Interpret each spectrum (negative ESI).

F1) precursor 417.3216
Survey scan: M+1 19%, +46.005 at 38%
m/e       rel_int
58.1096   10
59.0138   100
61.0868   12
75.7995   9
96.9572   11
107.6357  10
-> Composition C23H45O6-; not identified further. It comes off at 23.3 min. CE 30.

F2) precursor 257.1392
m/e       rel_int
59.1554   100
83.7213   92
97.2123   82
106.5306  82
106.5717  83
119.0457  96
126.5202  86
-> Ion formula probably C13H21O5-. This scan alone may not settle the call. The spectrum may be mixed. It comes off at 23.3 min. CE 30.

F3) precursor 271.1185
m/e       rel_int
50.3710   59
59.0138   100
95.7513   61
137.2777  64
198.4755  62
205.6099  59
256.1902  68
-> Ion formula probably C13H19O6-. This scan alone may not settle the call. Much of the strong signal is not assigned to this ion. The spectrum may be mixed. It comes off at 23.2 min. CE 30.

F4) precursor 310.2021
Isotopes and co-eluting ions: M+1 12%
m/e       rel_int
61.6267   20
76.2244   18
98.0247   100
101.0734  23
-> Ion formula probably C17H28NO4-. This scan alone may not settle the call. It comes off at 23.3 min. CE 30.

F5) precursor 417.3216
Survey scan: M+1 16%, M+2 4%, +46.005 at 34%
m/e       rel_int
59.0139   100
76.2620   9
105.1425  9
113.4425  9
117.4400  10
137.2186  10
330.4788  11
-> Composition C23H45O6-; not identified further. This scan alone may not settle the call. It comes off at 23.2 min. CE 30.

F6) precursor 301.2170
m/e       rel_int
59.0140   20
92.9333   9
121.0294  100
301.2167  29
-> Ion C20H29O2-, likely [M-H]- of C20H30O2; structure open. The spectrum may be mixed. It comes off at 23.2 min. CE 30.

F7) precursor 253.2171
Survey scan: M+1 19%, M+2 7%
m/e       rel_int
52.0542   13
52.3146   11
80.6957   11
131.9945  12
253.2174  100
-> Composition C16H29O2-; not identified further. This scan alone may not settle the call. It comes off at 23.3 min. CE 30.

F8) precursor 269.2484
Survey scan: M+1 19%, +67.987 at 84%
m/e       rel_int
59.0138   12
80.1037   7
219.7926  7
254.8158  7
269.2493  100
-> Composition C17H33O2-; not identified further. This scan alone may not settle the call. It comes off at 23.3 min. CE 30.

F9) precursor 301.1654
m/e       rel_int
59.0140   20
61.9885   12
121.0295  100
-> Ion formula probably C15H25O6-. This scan alone may not settle the call. The spectrum may be mixed. It comes off at 23.2 min. CE 30.

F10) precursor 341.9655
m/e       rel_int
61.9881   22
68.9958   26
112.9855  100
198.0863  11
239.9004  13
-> Likely inorganic or metal-containing ion. This scan alone may not settle the call. The spectrum may be mixed. It comes off at 23.2 min. CE 30.

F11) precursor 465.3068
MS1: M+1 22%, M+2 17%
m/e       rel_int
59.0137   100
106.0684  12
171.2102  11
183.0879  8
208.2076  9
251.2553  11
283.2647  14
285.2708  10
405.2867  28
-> Precursor loses C2H4O2 to 405.2867. Candidate ion formulas, none certain: C23H45O9-, score 0.72. Assuming C23H45O9-: main product ions: 405.2867 C21H41O7-, 59.0137 C2H3O2-. It comes off at 23.2 min. CE 30.

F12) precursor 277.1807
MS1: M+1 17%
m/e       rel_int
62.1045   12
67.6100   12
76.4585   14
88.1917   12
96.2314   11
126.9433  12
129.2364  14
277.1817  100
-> Ion formula probably C17H25O3-. This scan alone may not settle the call. It comes off at 23.2 min. CE 30.

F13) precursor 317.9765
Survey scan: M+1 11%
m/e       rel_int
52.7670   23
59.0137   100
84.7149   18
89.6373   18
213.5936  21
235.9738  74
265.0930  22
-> Probably not a sample metabolite as such: salt cluster ion, C6H11NO8PNaK-. This scan alone may not settle the call. It comes off at 23.2 min. CE 30.

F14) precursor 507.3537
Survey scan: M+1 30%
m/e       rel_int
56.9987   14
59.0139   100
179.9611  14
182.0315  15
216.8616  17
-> No confident match or formula. It comes off at 23.3 min. CE 30.

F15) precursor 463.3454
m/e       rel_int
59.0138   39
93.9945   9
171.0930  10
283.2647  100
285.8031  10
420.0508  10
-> Candidate ion formulas, none certain: C27H48N2O2P-, score 0.21; C25H51O5S-, score 0.18. The spectrum may be mixed. It comes off at 23.2 min. CE 30.

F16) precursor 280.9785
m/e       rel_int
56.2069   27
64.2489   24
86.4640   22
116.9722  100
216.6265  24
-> Probably not a sample metabolite as such: salt cluster ion, C6H9O6ClNa3-. This scan alone may not settle the call. The spectrum may be mixed. It comes off at 23.2 min. CE 30.

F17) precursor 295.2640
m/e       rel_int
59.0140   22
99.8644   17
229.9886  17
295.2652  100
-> Ion formula probably C19H35O2-. This scan alone may not settle the call. The spectrum may be mixed. It comes off at 23.2 min. CE 30.

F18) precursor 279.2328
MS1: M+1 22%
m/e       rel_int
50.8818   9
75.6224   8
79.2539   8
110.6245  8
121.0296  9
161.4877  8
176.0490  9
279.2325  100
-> Composition C18H31O2-; not identified further. This scan alone may not settle the call. It comes off at 23.2 min. CE 30.

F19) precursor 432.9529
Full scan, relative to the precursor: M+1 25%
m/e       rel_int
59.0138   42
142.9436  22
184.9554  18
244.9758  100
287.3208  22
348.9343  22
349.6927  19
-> Likely inorganic or metal-containing ion. It comes off at 23.2 min. CE 30.

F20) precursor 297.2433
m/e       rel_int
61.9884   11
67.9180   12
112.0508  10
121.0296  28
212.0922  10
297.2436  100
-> Ion formula probably C18H33O3-. This scan alone may not settle the call. The spectrum may be mixed. It comes off at 23.3 min. CE 30.

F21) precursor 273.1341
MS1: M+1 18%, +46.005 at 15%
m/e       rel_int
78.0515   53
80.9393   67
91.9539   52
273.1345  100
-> Ion formula probably C13H21O6-. This scan alone may not settle the call. Much of the strong signal is not assigned to this ion. It comes off at 23.3 min. CE 30.

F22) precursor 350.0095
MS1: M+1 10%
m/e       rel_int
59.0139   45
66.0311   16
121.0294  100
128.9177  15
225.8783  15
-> Candidate ion formulas, none certain: C15H10Cl2N3O3-, score 0.19. It comes off at 23.3 min. CE 30.

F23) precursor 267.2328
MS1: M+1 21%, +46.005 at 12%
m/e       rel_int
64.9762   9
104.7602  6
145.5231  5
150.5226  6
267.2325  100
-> Ion formula probably C17H31O2-. This scan alone may not settle the call. It comes off at 23.3 min. CE 30.

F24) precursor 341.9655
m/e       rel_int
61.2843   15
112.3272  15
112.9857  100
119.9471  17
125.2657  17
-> Likely inorganic or metal-containing ion. This scan alone may not settle the call. It comes off at 23.3 min. CE 30.

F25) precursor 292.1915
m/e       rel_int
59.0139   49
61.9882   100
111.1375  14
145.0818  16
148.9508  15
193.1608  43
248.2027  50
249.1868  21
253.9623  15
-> Precursor loses CO2 to 248.2027. Ion formula probably C17H26NO3-. This ion alone may not settle the call. The spectrum may be mixed. It comes off at 23.2 min. CE 30.

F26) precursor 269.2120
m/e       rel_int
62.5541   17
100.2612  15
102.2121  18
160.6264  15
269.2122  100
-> Ion formula probably C16H29O3-. This scan alone may not settle the call. The spectrum may be mixed. It comes off at 23.3 min. CE 30.

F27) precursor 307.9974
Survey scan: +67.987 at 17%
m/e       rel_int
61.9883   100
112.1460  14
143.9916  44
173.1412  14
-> Probably not a sample metabolite as such: salt cluster ion, C6H9NO9Na3-. This scan alone may not settle the call. It comes off at 23.2 min. CE 30.

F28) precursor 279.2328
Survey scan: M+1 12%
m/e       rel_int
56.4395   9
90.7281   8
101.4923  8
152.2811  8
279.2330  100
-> Composition C18H31O2-; not identified further. This scan alone may not settle the call. It comes off at 23.3 min. CE 30.

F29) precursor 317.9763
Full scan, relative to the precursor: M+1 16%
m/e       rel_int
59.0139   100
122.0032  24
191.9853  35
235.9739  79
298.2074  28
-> Probably not a sample metabolite as such: salt cluster ion, C6H11NO8PNaK-. This scan alone may not settle the call. It comes off at 23.3 min. CE 30.

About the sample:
Sample origin: Caenorhabditis elegans
MS platform: Thermo Orbitrap ID-X Tribrid
Genotype: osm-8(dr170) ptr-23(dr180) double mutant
Medium: NGM plates with OP50, 51 mM NaCl
Time: day 1 adult
Method: negative mode lipidomics, C18
Material: whole worms (day 1 adults)
Run details: sample source: C.Elegans tissue
Study: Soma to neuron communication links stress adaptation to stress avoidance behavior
